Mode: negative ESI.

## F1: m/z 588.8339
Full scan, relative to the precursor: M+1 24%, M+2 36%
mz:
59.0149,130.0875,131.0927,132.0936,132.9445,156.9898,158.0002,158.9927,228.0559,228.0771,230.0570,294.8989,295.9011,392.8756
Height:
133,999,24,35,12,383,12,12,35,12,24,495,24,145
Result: Probably not a sample metabolite as such: salt cluster ion, C8H7O14ClF3Na4K2-. This scan alone may not settle the call. Elutes at 4.3 min.

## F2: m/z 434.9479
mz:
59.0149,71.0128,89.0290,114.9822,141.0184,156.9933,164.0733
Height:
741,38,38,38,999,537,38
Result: Probably not a sample metabolite as such: salt cluster ion, C8H15O12PNaK2-. Elutes at 4.3 min.

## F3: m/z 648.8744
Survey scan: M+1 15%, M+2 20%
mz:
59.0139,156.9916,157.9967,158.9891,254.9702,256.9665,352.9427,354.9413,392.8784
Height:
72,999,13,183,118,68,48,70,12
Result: Probably not a sample metabolite as such: salt cluster ion, C11H13O18Na6K2-. Elutes at 4.3 min.

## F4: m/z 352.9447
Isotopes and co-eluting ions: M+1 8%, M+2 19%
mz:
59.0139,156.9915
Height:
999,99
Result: Probably not a sample metabolite as such: salt cluster ion, C6H12O10PK2-. Elutes at 4.3 min.

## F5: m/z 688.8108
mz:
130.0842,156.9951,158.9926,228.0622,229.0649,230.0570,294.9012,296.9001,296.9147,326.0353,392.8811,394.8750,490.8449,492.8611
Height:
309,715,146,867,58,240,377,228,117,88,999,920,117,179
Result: Reads as inorganic or metal-containing ion. This scan alone may not settle the call. Elutes at 4.3 min.

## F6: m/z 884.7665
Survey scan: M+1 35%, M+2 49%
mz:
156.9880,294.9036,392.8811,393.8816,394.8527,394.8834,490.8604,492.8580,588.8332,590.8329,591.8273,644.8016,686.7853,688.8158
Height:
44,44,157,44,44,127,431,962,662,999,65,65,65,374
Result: Probably not a sample metabolite as such: salt cluster ion, C10H14O28S2Na7K2-. Elutes at 4.3 min.

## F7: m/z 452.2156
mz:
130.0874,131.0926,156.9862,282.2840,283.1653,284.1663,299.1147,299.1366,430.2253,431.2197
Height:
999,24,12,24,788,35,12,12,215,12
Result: No confident match or formula. Elutes at 4.4 min.

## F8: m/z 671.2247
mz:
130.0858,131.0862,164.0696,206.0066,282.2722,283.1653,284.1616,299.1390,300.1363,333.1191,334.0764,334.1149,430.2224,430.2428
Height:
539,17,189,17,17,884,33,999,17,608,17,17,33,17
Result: Tentative formulas, best first: C24H39N4O18- (98% of fragment height). Elutes at 4.4 min.

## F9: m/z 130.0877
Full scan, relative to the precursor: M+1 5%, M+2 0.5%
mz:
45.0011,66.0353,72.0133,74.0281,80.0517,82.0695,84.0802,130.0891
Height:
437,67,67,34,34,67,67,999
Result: Unknown. Elutes at 4.4 min.

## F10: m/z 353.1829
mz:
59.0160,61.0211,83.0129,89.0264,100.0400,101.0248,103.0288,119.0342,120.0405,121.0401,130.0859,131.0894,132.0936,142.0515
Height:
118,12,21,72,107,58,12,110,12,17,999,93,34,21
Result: By mass alone: 101.0248 C4H5O3-. Tentative formulas, best first: C16H25N4O5- (80% of fragment height). Elutes at 4.4 min.

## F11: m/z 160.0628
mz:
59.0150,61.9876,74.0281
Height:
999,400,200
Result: The ion is C6H10NO4-. Elutes at 4.4 min.
Annotated peaks: 59.0150 C2H3O2-

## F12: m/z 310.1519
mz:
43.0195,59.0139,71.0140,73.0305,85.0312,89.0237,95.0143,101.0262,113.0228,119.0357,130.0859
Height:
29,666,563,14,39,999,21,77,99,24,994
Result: Best ion formula, uncertain: C12H24NO8-. Elutes at 4.4 min.
Annotated peaks: 59.0139 C2H3O2-; 71.0140 C3H3O2-; 89.0237 C3H5O3-

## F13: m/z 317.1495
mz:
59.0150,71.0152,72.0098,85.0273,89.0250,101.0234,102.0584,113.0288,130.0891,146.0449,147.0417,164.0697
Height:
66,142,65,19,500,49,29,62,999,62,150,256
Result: By mass alone: 89.0250 C3H5O3-, 72.0098 C2H2NO2-, 71.0152 C3H3O2-, 59.0150 C2H3O2-. Commonly read as 89.0250 (lactate), though other structures fit. Elutes at 4.4 min.

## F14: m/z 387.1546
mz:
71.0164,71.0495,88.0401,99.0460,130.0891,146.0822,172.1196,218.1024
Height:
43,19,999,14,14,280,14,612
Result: By mass alone: 146.0822 C6H12NO3-, 88.0401 C3H6NO2-. Tentative formulas, best first: C20H23N2O6- (85% of fragment height). Elutes at 4.4 min.

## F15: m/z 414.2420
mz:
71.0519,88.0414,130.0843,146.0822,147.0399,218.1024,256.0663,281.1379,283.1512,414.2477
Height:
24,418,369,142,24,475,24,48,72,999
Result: By mass alone: 146.0822 C6H12NO3-, 88.0414 C3H6NO2-. Elutes at 4.4 min.

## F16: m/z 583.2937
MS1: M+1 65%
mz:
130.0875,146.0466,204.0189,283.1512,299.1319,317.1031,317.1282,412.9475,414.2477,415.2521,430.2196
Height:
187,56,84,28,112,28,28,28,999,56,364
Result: Unassigned. Elutes at 4.4 min.

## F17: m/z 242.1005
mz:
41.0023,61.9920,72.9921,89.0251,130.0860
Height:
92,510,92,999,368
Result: By mass alone: 72.9921 C2HO3-, 41.0023 C2HO-. Elutes at 4.4 min.

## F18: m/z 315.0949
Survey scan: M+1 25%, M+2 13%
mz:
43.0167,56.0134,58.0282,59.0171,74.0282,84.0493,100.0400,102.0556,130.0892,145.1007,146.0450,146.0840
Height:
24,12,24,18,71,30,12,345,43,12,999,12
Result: The ion is C10H19O11-. This ion alone may not settle the call. Much of the strong signal is not assigned to this ion. Elutes at 4.4 min.

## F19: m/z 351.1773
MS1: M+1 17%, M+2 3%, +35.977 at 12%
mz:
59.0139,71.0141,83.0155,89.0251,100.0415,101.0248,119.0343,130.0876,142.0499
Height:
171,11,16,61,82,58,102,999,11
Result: Best ion formula, uncertain: C14H27N2O8-. Elutes at 4.4 min.
Annotated peaks: 59.0139 C2H3O2-; 89.0251 C3H5O3-; 100.0415 C4H6NO2-; 101.0248 C4H5O3-; 119.0343 C4H7O4-; 130.0876 C6H12NO2-

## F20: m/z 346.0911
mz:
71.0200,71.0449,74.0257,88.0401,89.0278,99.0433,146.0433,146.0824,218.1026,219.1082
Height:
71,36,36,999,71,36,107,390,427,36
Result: Best ion formula, uncertain: C11H21ClNO9-. This ion alone may not settle the call. Elutes at 4.4 min.
Annotated peaks: 88.0401 C3H6NO2-; 146.0824 C6H12NO3-; 218.1026 C9H16NO5-

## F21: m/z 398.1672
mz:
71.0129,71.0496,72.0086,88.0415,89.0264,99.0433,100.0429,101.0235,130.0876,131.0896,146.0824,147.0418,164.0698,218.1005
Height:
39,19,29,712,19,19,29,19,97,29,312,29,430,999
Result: By mass alone: 146.0824 C6H12NO3-, 88.0415 C3H6NO2-. Elutes at 4.5 min.

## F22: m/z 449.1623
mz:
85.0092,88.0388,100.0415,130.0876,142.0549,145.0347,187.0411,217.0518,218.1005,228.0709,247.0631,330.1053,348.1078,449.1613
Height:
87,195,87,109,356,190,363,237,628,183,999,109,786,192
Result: By mass alone: 100.0415 C4H6NO2-. Elutes at 4.5 min.

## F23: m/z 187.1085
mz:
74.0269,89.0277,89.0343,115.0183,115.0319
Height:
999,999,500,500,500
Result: The ion is C8H15N2O3-. This scan alone may not settle the call. Much of the strong signal is not assigned to this ion. Elutes at 4.5 min.

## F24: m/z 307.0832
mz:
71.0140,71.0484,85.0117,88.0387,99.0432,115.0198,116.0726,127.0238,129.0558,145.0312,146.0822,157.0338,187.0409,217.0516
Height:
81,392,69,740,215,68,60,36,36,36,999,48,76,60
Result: By mass alone: 146.0822 C6H12NO3-, 116.0726 C5H10NO2-, 71.0140 C3H3O2-. Elutes at 4.5 min.

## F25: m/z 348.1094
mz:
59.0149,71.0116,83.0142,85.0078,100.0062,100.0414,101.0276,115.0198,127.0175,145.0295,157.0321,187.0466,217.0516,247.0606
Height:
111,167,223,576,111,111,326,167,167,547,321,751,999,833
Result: Mass differences fit C8H13NO5 to 145.0295. By mass alone: 100.0414 C4H6NO2-, 83.0142 C4H3O2-, 59.0149 C2H3O2-. Elutes at 4.5 min.

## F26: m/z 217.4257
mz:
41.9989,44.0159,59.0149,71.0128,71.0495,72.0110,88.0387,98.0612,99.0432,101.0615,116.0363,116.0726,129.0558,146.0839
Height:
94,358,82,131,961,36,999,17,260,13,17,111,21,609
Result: Unknown. The spectrum may be mixed. Elutes at 4.5 min.

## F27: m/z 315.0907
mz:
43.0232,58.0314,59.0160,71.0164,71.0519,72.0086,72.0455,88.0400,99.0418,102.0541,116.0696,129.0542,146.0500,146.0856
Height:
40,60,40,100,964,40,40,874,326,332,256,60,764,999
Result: Best ion formula, uncertain: C10H19O11-. This ion alone may not settle the call. Much of the strong signal is not assigned to this ion. Elutes at 4.5 min.

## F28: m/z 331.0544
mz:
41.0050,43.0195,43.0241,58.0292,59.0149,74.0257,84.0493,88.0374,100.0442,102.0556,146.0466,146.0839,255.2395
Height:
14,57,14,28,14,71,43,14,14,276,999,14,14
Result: By mass alone: 102.0556 C4H8NO2-, 74.0257 C2H4NO2-, 43.0195 C2H3O-. Tentative formulas, best first: C8H16N2O10P- (75% of fragment height); C10H11N4O9- (75% of fragment height). Elutes at 4.5 min.

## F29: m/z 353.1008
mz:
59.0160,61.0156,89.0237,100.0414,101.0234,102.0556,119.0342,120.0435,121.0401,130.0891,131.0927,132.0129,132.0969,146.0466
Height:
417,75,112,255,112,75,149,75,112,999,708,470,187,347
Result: By mass alone: 102.0556 C4H8NO2-, 100.0414 C4H6NO2-, 89.0237 C3H5O3-. The spectrum may be mixed. Elutes at 4.5 min.

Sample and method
Organism: Homo sapiens
Acquired on: ABI Sciex 6600 TripleTOF
Strain: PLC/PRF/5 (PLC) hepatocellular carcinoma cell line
Genotype: wild type
Material: Cultured cells
This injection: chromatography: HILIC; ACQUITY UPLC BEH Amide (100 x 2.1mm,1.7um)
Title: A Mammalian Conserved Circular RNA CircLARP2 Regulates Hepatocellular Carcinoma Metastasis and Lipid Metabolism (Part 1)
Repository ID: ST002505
